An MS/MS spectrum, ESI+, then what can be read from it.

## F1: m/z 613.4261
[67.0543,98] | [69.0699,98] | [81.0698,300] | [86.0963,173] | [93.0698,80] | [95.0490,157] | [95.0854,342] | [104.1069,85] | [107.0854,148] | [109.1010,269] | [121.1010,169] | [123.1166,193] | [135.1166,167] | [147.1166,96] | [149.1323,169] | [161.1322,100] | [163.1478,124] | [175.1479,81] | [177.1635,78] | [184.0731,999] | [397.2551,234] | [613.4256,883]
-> Fragments with one fitting formula: 163.1478 C12H19+, 161.1322 C12H17+, 149.1323 C11H17+, 147.1166 C11H15+, 135.1166 C10H15+, 123.1166 C9H15+, 121.1010 C9H13+, 109.1010 C8H13+, 107.0854 C8H11+, 104.1069 C5H14NO+, 95.0854 C7H11+, 95.0490 C6H7O+, 93.0698 C7H9+, 86.0963 C5H12N+, 81.0698 C6H9+, 69.0699 C5H9+, 67.0543 C5H7+. Retention time: 6.5 min.

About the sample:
Species named by the depositors: Alternaria
Instrument: Q Exactive
Sample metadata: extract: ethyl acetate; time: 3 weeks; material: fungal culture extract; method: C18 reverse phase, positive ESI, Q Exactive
Title: Chemical and Genetic Fungal Diversity
